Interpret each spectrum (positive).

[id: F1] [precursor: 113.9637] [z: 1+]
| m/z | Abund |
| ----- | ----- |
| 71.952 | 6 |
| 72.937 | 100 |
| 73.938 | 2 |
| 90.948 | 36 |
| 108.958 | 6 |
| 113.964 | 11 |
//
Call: Likely iron adduct ion: FeC2H4NO+. Estimated probability 0.97. It comes off at 3.4 min.

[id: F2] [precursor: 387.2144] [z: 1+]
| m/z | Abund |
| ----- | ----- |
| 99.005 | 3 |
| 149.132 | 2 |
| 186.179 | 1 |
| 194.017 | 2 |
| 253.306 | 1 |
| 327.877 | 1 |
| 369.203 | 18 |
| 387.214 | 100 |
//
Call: Losses from the precursor: H2O to 369.203. Likely formula C21H32O5 ([M+Na]+, ion C21H32NaO5+). Estimated probability 0.79. It comes off at 3.5 min.
Chance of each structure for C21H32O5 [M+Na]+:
- 0.26 Tetrahydrocortisone, CC12CCC(O)CC1CCC1C2C(=O)CC2(C)C1CCC2(O)C(=O)CO
- 0.74 something else

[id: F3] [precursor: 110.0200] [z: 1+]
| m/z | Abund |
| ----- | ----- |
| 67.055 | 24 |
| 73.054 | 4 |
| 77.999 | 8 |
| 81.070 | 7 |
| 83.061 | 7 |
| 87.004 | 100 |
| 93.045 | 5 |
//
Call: Likely magnesium adduct ion: MgC2H4N3O+. This scan alone may not settle the call. Estimated probability 0.90. It comes off at 3.5 min.

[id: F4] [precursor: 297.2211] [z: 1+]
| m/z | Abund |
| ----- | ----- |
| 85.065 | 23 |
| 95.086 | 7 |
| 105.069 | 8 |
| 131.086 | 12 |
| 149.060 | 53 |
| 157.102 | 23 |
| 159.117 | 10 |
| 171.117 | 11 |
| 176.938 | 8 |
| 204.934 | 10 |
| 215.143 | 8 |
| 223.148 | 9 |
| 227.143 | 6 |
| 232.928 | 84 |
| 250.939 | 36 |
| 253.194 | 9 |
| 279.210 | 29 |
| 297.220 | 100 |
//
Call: Losses from the precursor: H2O to 279.210. Ion formula C21H29O+; adduct and structure open. This scan alone may not settle the call. It comes off at 3.6 min.

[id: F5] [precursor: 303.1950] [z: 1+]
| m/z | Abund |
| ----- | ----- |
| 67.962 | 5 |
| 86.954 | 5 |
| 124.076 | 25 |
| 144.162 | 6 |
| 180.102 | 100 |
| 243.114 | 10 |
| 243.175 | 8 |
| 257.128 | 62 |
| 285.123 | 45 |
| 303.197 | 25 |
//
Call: Ion formula C19H27O3+; adduct and structure open. This scan alone may not settle the call. Much of the strong signal is not assigned to this ion. It comes off at 3.6 min.

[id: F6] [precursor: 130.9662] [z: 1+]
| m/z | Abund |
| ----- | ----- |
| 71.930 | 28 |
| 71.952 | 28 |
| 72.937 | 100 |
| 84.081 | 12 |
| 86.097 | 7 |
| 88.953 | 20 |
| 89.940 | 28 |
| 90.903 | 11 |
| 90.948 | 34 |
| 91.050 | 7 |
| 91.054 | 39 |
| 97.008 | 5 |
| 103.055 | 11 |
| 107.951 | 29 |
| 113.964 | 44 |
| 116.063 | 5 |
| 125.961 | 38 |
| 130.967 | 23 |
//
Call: Likely inorganic or metal-containing ion. Estimated probability 0.80. It comes off at 3.6 min.

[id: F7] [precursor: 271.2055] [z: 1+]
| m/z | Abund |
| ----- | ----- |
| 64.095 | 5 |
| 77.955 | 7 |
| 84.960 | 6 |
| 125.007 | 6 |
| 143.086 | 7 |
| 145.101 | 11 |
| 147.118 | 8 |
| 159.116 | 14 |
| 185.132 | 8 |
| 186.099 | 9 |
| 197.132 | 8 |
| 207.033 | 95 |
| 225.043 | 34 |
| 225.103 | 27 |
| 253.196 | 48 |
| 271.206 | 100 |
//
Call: Likely siloxane background ion. Estimated probability 0.95. It comes off at 3.6 min.

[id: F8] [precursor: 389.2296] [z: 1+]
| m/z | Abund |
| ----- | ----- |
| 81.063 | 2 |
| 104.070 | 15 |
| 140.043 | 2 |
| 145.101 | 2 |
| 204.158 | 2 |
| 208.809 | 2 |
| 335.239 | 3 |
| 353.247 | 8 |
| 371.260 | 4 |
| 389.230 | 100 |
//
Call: Ion formula probably C21H34NaO5+. This scan alone may not settle the call. It comes off at 3.7 min.

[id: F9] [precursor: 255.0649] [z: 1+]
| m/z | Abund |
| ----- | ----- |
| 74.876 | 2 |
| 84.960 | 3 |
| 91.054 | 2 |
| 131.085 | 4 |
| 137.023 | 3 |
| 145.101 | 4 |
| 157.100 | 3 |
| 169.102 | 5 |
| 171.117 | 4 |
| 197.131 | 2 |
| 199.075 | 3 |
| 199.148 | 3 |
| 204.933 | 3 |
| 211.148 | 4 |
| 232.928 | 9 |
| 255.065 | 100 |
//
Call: Ion formula C15H11O4+; adduct and structure open. This scan alone may not settle the call. It comes off at 3.7 min.

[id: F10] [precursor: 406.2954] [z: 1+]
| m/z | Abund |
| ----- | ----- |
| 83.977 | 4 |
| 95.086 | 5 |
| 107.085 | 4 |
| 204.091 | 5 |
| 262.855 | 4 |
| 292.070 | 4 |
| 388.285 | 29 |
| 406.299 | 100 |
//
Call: Losses from the precursor: H2O to 388.285. Fragments with one fitting formula: 107.085 C8H11+, 95.086 C7H11+. Candidate ion formulas, none certain: C24H40NO4+ 0.95. Top candidate: [M+H]+ of C24H39NO4. It comes off at 3.8 min.

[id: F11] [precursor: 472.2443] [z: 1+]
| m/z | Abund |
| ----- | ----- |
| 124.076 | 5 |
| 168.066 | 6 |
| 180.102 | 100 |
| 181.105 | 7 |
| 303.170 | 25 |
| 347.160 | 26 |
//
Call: Ion formula probably C25H34N3O6+. Another ion of the same compound would help confirm this. Estimated probability 0.52. It comes off at 3.8 min.

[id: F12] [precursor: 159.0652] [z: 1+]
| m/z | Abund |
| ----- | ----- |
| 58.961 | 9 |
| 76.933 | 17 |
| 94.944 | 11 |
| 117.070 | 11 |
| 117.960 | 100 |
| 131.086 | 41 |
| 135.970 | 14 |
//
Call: Likely inorganic or metal-containing ion. Estimated probability 0.80. It comes off at 3.8 min.

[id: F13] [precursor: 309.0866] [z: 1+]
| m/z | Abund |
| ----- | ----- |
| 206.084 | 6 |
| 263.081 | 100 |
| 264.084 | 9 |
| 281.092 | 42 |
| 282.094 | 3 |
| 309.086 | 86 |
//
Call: Losses from the precursor: CO to 281.092, CH2O2 to 263.081. [M+H]+ of C17H12N2O4, probably Flazin, O=C(O)c1cc2c([nH]c3ccccc32)c(-c2ccc(CO)o2)n1. Estimated probability 0.75. It comes off at 3.8 min.
Chance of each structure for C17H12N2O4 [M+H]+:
- 0.75 Flazin, O=C(O)c1cc2c([nH]c3ccccc32)c(-c2ccc(CO)o2)n1
- 0.25 something else

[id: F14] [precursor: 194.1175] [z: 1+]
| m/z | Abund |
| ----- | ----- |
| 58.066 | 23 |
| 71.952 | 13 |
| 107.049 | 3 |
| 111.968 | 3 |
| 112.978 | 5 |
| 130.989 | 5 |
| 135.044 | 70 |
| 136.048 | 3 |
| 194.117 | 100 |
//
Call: Losses from the precursor: C3H9N to 135.044. Likely formula C11H16NO2 ([M]+, ion C11H16NO2+). Estimated probability 0.81. It comes off at 3.8 min.
Chance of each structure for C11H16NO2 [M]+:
- 0.48 (4-carboxyphenyl)methyl-trimethylazanium, C[N+](C)(C)Cc1ccc(C(=O)O)cc1
- 0.03 (3-carboxyphenyl)methyl-trimethylazanium, C[N+](C)(C)Cc1cccc(C(=O)O)c1
- 0.49 something else

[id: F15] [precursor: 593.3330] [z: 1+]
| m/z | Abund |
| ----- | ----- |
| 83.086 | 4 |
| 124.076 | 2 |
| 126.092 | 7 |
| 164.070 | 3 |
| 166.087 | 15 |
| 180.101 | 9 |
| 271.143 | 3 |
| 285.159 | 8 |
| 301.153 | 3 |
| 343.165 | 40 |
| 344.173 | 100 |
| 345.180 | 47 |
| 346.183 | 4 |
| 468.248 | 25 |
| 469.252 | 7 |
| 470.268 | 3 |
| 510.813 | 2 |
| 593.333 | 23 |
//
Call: Likely formula C33H44N4O6 ([M+H]+, ion C33H45N4O6+). Class: Tetrapyrroles and derivatives. Estimated probability 0.84. It comes off at 3.8 min.
Chance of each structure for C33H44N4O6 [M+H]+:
- 0.12 CCC1=C(C)C(=O)NC1CC1=NC(=Cc2[nH]c(CC3NC(=O)C(CC)C3C)c(C)c2CCC(=O)O)C(CCC(=O)O)=C1C (in silico)
- 0.04 CCC=C(C)C(Cc1[nH]c(C=C2N=C(CC3NC(=O)C(C)=C3CC)C(C)=C2CCC(=O)O)c(CCC(=O)O)c1C)NC=O
- 0.84 something else

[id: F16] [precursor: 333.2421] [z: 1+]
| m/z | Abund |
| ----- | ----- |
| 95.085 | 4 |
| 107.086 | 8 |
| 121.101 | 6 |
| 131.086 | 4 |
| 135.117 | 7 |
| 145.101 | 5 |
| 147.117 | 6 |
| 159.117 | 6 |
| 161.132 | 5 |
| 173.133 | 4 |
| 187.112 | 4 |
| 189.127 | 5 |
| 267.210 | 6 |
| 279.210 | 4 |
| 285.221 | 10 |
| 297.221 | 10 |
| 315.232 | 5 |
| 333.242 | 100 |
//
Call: Losses from the precursor: H2O to 315.232, 2 H2O to 297.221, 3 H2O to 279.210. Tentatively Alfaxalone, CC(=O)C1CCC2C3CCC4CC(O)CCC4(C)C3C(=O)CC12C or a related isomer (C21H32O3, [M+H]+). Estimated probability 0.63. It comes off at 3.8 min.
Chance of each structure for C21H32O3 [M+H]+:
- 0.47 Alfaxalone, CC(=O)C1CCC2C3CCC4CC(O)CCC4(C)C3C(=O)CC12C
- 0.06 CC(=O)C1CCC2C3CCC4CC(O)CCC4(C)C3C3OC3C12C
- 0.47 something else

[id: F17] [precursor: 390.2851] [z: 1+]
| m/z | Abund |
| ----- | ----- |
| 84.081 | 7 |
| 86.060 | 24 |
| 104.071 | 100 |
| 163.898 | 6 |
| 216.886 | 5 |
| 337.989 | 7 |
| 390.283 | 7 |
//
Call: Ion formula probably C20H40NO6+. This scan alone may not settle the call. Estimated probability 0.82. It comes off at 3.9 min.

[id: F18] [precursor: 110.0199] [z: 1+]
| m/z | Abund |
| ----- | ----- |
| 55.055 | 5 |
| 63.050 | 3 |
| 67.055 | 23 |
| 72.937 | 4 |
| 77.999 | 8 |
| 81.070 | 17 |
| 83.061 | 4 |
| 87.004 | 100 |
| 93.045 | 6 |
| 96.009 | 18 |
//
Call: No confident match or formula. It comes off at 3.9 min.

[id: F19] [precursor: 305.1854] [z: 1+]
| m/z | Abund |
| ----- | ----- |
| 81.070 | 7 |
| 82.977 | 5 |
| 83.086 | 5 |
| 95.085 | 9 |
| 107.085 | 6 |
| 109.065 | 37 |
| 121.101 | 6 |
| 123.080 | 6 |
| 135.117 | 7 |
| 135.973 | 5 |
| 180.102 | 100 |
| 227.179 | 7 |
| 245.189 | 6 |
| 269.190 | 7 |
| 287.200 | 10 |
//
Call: Ion formula probably C17H25N2O3+. This scan alone may not settle the call. Estimated probability 0.75. It comes off at 3.9 min.

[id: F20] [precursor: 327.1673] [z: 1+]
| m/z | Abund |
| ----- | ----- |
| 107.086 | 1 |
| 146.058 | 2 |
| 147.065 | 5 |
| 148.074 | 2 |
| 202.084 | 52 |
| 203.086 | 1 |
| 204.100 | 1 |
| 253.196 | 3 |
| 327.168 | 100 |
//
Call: Ion formula probably C17H24N2NaO3+. Estimated probability 0.69. It comes off at 3.9 min.

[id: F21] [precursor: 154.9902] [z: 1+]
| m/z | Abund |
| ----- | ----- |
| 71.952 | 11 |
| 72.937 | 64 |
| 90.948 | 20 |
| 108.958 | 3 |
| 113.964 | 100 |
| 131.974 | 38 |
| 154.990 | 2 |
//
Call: Likely inorganic or metal-containing ion. Estimated probability 0.80. It comes off at 4.0 min.

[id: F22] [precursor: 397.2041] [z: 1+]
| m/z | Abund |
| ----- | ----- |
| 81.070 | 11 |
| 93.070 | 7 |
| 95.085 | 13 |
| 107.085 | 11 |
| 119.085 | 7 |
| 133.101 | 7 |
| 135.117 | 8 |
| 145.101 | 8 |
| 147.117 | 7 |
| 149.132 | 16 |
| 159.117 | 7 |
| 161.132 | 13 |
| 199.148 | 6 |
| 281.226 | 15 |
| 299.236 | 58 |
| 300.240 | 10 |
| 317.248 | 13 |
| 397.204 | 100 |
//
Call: Losses from the precursor: SO3 to 317.248. Likely formula C21H32O5S ([M+H]+, ion C21H33O5S+). Class: Steroids and steroid derivatives. Estimated probability 0.85. It comes off at 4.0 min.
Chance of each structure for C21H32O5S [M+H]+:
- 0.09 CC(=O)C1=CCC2C3CCC4CC(OS(=O)(=O)O)CCC4(C)C3CCC12C (in silico)
- 0.03 CC(=O)C1CCC2C3CC=C4CCCC(OS(=O)(=O)O)C4(C)C3CCC12C
- 0.88 something else

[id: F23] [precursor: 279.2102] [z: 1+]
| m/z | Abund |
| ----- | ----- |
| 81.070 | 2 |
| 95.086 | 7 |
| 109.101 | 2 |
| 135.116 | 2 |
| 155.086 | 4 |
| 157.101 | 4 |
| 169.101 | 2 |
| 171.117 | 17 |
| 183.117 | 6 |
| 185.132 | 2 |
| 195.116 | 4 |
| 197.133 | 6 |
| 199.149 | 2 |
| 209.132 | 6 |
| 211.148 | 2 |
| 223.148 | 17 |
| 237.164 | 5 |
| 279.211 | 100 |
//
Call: Losses from the precursor: C3H6 to 237.164, C4H8 to 223.148, C5H8 to 211.148. Ion formula probably C21H27+. Estimated probability 0.65. It comes off at 4.0 min.

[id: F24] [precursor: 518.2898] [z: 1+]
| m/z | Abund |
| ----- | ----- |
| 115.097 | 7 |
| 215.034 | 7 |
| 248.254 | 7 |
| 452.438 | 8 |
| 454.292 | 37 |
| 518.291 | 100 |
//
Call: Ion formula probably C27H45NNaO5S+. This scan alone may not settle the call. Estimated probability 0.78. It comes off at 4.1 min.

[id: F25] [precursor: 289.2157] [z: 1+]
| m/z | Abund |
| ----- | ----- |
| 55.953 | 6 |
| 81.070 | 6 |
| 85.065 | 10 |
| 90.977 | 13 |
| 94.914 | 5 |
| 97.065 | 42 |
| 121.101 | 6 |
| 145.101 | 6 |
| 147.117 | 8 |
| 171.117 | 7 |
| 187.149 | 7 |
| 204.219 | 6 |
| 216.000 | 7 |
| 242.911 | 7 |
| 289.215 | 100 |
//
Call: Likely formula C19H28O2 ([M+H]+, ion C19H29O2+). Class: Steroids and steroid derivatives. Estimated probability 0.82. It comes off at 4.2 min.
Chance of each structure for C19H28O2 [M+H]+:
- 0.32 Benorterone, CC12CCC(=O)C=C1CC1C2CCC2(C)C1CCC2(C)O
- 0.11 Testosterone, CC12CCC(=O)C=C1CCC1C2CCC2(C)C(O)CCC12
- 0.05 17beta-hydroxy-2alpha-methylestr-4-en-3-one, CC1CC2C(=CC1=O)CCC1C2CCC2(C)C(O)CCC12
- 0.04 CC12CCC(=O)C=C1CCC1C3CCC(O)C3CCCC12
- 0.48 something else

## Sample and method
Source: Rattus norvegicus
Acquired on: Q Exactive
Preparation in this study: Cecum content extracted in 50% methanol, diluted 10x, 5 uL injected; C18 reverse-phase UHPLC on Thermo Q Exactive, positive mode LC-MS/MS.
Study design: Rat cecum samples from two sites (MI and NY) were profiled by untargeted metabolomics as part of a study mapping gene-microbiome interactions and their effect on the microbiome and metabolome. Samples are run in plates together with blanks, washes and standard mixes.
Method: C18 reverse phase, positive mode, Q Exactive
Setting: site MI
Extract: 50% MeOH
Material: cecum
Title: CMI - SEED - Cecum Metabolomics
Tags: rat, cecum, SEED, CMI
Accession: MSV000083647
